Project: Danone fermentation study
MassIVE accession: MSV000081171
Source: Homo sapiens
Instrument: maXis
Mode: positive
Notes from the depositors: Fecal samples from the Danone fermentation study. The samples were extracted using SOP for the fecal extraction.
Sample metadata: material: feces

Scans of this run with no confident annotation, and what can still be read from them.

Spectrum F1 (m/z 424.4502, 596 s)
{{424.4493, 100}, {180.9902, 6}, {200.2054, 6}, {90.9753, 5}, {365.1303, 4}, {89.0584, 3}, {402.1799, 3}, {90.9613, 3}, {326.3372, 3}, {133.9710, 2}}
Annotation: Best ion formula, uncertain: C28H58NO+. This scan alone may not settle the call.

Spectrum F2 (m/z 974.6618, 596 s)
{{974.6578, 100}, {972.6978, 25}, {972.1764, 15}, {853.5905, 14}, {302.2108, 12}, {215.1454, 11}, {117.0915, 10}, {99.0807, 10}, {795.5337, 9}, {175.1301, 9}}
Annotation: Small ions: 117.0915 C6H13O2+, 99.0807 C6H11O+.

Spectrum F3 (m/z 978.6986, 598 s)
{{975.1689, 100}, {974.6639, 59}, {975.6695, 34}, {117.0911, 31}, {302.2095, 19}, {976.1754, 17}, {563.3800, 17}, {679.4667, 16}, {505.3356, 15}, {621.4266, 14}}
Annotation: Small ions: 117.0911 C6H13O2+.

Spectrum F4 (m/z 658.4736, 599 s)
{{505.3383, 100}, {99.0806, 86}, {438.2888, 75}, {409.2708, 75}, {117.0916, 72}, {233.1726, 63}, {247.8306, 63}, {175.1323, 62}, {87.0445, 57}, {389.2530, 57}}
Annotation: Small ions: 117.0916 C6H13O2+, 99.0806 C6H11O+, 87.0445 C4H7O2+.

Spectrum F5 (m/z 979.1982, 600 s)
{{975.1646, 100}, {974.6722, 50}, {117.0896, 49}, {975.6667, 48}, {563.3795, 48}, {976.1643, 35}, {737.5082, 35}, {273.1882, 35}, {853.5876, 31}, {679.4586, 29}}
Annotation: Not annotated.

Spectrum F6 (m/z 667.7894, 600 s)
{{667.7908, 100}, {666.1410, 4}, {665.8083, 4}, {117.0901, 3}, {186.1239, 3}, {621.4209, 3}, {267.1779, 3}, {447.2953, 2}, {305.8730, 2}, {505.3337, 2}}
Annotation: Likely inorganic or metal-containing ion. This scan alone may not settle the call.

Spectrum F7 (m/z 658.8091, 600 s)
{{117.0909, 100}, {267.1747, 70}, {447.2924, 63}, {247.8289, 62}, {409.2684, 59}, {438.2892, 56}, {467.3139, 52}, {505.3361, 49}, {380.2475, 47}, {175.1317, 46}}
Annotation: No confident match or formula.

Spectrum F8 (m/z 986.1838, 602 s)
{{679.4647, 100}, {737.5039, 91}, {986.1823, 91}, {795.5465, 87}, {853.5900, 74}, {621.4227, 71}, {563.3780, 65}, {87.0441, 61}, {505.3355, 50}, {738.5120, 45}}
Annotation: Small ions: 87.0441 C4H7O2+.

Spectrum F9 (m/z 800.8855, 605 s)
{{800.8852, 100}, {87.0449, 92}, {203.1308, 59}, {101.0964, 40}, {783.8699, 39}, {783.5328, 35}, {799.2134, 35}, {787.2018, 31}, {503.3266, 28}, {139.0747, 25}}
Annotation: Small ions: 101.0964 C6H13O+, 87.0449 C4H7O2+.

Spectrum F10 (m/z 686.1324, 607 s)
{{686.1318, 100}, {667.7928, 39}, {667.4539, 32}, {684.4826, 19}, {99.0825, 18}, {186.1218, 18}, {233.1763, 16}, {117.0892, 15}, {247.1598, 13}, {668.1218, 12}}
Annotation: Neutral losses: H2O to 668.1218.

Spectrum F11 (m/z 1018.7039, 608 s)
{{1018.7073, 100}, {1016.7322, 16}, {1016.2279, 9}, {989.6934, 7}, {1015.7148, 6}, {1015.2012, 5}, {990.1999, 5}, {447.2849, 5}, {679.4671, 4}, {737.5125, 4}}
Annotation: Unknown.

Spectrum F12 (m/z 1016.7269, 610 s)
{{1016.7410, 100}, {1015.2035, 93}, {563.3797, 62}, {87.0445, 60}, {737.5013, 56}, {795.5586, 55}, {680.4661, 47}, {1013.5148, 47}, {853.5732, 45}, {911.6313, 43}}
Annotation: Small ions: 87.0445 C4H7O2+.

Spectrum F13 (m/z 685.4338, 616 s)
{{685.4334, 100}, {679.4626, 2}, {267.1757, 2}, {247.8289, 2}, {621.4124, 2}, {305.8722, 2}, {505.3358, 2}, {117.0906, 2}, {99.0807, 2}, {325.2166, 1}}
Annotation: Best ion formula, uncertain: C42H63NaO4P+. Another ion of the same compound would help confirm this.

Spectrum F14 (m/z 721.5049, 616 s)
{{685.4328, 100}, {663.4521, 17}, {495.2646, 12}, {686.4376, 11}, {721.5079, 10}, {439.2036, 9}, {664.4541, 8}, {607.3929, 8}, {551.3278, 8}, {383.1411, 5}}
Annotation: Best ion formula, uncertain: C44H70N2O4P+. Another ion of the same compound would help confirm this. Some main peaks are unassigned, so the spectrum may be mixed.

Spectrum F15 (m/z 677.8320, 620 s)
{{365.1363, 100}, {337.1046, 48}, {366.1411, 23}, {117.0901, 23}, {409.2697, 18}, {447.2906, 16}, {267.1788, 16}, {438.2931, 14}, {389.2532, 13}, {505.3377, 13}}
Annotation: Unknown.

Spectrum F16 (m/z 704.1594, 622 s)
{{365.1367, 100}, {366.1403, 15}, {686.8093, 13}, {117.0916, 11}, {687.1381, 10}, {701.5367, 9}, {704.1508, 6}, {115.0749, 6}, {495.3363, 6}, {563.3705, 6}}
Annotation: Small ions: 117.0916 C6H13O2+.

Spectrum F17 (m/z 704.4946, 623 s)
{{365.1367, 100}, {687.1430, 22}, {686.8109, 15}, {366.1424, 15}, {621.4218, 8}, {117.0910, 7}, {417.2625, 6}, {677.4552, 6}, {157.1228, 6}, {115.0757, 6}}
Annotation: Small ions: 157.1228 C9H17O2+, 117.0910 C6H13O2+, 115.0757 C6H11O2+.

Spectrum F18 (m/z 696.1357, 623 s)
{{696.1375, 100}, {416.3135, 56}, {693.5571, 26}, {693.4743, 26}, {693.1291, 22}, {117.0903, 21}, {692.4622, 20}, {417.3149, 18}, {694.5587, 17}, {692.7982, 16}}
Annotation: Not annotated.

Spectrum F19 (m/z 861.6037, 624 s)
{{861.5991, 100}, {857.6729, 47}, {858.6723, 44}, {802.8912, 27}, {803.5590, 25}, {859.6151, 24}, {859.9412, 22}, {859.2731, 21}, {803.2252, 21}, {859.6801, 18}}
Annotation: Unassigned.

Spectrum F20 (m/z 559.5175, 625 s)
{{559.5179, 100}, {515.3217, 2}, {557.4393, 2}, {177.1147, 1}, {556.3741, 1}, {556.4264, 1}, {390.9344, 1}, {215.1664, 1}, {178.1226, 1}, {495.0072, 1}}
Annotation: Best ion formula, uncertain: C34H68N2NaO2+. Another ion of the same compound would help confirm this.

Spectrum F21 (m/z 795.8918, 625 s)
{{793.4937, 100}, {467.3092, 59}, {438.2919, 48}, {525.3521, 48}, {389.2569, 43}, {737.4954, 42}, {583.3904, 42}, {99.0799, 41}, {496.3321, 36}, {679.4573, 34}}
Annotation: No confident match or formula.

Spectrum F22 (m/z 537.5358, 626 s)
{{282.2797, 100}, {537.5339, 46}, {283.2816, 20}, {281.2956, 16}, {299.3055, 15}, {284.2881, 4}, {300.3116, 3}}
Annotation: Tentatively N-[2-(hexadecanoylamino)ethyl]hexadecanamide, CCCCCCCCCCCCCCCC(=O)NCCNC(=O)CCCCCCCCCCCCCCC or a related isomer (C34H68N2O2, [M+H]+). This scan alone may not settle the call.
Candidates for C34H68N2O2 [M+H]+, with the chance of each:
  0.70 N-[2-(hexadecanoylamino)ethyl]hexadecanamide, CCCCCCCCCCCCCCCC(=O)NCCNC(=O)CCCCCCCCCCCCCCC
  0.30 not listed

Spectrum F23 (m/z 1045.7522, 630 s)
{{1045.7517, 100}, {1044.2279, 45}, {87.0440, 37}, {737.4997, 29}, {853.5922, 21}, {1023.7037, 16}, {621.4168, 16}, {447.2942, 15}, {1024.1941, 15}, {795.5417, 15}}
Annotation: Small ions: 87.0440 C4H7O2+.

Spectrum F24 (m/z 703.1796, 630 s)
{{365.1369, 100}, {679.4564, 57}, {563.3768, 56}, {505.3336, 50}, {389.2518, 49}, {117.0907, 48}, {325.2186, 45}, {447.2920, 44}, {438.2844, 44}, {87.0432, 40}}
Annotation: Small ions: 87.0432 C4H7O2+.

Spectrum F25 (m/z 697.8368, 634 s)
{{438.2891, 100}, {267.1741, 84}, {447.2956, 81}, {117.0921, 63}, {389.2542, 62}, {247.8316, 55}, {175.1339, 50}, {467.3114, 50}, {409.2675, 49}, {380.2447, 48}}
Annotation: No confident match or formula.

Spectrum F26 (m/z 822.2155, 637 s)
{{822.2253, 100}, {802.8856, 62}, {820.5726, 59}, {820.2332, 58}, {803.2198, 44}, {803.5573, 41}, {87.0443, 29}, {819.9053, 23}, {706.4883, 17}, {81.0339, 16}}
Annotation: Small ions: 87.0443 C4H7O2+, 81.0339 C5H5O+.

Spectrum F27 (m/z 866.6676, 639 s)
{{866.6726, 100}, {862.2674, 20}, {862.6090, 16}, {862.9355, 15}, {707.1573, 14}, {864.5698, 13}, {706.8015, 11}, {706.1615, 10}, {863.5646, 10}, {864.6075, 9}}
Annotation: Best ion formula, uncertain: C48H93NNaO10+. Another ion of the same compound would help confirm this.

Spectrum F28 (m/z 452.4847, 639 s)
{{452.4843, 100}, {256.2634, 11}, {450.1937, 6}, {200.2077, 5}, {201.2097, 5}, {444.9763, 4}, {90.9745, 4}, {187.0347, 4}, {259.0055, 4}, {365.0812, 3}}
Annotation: Best ion formula, uncertain: C30H62NO+. This scan alone may not settle the call.

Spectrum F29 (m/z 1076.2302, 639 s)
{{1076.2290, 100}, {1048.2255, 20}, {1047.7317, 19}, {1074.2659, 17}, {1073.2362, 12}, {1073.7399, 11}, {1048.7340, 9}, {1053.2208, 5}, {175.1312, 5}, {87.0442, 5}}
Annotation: Small ions: 87.0442 C4H7O2+.

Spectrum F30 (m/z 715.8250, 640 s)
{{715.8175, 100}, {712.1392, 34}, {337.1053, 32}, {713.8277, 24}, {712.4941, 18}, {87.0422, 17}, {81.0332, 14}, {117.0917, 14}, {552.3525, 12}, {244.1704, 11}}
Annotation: Small ions: 117.0917 C6H13O2+.

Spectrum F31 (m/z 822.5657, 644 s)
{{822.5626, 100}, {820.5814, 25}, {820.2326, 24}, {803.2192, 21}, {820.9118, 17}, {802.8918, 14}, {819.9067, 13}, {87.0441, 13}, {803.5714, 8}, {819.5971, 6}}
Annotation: Small ions: 87.0441 C4H7O2+.

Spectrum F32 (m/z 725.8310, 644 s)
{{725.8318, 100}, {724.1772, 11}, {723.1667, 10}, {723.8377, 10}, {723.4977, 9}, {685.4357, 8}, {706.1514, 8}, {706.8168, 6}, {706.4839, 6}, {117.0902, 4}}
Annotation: Unknown.

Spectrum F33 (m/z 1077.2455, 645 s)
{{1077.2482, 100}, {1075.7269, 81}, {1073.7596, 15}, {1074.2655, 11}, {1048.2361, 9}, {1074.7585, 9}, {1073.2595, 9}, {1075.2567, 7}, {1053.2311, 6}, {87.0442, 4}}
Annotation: Small ions: 87.0442 C4H7O2+.

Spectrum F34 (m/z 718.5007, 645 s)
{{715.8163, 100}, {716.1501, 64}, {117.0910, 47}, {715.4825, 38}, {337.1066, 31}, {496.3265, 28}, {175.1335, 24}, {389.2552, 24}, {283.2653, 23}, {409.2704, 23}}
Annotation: Fragment formulas: 175.1335 C9H19O3+, 117.0910 C6H13O2+. Best ion formula, uncertain: C38H73NO9P+.
